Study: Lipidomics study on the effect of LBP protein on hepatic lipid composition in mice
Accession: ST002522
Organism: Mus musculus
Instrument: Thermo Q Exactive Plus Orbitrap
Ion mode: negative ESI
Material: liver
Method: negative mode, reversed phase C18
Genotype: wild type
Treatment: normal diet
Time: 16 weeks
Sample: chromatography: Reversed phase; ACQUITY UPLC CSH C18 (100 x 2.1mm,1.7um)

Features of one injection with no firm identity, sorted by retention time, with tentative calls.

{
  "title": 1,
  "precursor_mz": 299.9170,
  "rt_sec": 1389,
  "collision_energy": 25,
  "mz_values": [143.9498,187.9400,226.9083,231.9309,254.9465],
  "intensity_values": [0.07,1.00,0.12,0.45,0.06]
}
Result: Reads as inorganic or metal-containing ion.

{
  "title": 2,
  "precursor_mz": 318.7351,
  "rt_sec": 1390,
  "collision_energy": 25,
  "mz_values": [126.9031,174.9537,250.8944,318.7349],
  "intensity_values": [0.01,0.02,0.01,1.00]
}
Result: Reads as inorganic or metal-containing ion. This scan alone may not settle the call.

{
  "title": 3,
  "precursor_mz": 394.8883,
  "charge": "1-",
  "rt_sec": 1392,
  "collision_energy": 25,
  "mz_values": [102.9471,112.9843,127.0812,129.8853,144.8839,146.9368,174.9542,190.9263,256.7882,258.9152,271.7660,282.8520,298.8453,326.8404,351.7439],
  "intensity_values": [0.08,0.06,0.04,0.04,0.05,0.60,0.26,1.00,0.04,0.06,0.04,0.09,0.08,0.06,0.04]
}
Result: Reads as inorganic or metal-containing ion.

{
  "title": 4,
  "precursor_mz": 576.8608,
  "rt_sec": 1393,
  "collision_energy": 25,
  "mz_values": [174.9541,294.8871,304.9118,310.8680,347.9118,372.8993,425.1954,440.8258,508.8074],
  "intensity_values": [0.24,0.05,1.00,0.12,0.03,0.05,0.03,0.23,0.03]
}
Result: Reads as inorganic or metal-containing ion.

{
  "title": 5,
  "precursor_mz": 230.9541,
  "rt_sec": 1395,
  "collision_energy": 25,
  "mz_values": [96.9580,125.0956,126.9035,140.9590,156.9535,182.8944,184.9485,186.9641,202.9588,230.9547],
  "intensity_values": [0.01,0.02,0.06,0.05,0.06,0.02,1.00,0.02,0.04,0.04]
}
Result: Reads as inorganic or metal-containing ion.

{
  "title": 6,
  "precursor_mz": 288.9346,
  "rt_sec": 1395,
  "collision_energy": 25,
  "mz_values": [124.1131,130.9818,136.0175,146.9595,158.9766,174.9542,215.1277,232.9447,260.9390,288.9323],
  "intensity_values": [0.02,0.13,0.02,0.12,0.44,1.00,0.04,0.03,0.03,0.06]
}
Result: Reads as inorganic or metal-containing ion.

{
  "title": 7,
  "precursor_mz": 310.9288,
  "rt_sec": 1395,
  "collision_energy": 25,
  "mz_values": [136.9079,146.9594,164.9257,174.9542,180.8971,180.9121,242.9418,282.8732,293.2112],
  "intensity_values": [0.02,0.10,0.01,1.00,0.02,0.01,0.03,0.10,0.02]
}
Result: Reads as inorganic or metal-containing ion.

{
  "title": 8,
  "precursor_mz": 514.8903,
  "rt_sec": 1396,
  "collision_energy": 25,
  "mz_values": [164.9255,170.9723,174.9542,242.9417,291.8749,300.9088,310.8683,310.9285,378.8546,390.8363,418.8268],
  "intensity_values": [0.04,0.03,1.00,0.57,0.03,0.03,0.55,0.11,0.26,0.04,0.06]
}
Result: Reads as inorganic or metal-containing ion.

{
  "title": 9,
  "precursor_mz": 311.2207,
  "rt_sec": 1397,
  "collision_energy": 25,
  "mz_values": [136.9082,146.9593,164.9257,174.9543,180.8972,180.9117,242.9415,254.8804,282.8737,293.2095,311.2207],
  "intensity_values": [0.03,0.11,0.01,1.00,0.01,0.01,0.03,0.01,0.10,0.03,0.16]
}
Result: Best ion formula, uncertain: C18H31O4-. The call may need more than this one scan. Some main peaks are unassigned, so the spectrum may be mixed. The spectrum may be mixed.

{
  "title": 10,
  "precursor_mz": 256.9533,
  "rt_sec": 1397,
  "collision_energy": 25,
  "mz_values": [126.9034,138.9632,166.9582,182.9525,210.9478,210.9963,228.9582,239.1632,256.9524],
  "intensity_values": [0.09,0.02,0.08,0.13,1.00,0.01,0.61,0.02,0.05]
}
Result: Reads as inorganic or metal-containing ion.

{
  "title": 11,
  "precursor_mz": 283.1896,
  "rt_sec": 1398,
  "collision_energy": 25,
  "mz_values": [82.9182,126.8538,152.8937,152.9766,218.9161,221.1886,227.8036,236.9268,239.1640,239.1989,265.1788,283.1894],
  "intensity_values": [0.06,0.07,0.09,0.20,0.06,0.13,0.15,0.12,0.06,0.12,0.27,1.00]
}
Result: Best ion formula, uncertain: C16H27O4-.

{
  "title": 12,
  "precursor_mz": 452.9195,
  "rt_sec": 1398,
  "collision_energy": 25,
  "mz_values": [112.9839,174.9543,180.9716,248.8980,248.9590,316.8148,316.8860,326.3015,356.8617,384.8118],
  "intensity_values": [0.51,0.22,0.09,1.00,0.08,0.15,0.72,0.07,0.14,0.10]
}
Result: Reads as inorganic or metal-containing ion.

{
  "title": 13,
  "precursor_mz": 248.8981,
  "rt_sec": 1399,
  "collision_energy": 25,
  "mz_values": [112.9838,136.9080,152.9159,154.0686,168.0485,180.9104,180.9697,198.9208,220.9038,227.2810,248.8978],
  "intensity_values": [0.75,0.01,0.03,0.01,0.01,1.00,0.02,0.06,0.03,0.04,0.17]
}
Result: Reads as inorganic or metal-containing ion. The spectrum may be mixed.

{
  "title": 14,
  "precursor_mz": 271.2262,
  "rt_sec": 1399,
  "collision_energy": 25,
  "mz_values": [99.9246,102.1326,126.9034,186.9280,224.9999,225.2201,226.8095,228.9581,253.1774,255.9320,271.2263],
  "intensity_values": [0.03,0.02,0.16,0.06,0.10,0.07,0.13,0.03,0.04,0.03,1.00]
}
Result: Best ion formula, uncertain: C16H31O3-.

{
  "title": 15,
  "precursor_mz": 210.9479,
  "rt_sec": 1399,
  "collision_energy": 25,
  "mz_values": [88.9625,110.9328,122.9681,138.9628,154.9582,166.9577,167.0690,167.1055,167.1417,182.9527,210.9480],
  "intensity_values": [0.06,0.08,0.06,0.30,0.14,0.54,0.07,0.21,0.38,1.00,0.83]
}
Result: Reads as inorganic or metal-containing ion.

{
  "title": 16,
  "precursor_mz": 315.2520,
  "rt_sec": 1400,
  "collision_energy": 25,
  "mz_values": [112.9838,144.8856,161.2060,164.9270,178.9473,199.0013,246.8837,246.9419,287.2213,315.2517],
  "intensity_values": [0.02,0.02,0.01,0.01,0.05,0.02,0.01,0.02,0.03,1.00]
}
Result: Best ion formula, uncertain: C18H35O4-. This scan alone may not settle the call.

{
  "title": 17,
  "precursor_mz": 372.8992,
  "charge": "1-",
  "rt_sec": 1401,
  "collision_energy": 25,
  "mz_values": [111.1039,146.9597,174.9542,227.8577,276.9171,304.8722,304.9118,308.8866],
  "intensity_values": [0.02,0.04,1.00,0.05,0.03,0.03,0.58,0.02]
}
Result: Reads as inorganic or metal-containing ion.

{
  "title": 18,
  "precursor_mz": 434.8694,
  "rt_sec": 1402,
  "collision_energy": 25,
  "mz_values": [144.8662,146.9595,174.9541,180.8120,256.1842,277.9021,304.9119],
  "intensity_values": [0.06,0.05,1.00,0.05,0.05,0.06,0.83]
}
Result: Reads as inorganic or metal-containing ion.

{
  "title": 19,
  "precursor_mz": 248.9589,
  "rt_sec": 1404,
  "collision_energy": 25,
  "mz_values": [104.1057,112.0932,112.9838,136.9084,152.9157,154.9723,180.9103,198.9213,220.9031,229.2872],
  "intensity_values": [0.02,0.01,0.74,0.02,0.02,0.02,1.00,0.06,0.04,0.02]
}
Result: Reads as inorganic or metal-containing ion. The spectrum may be mixed.
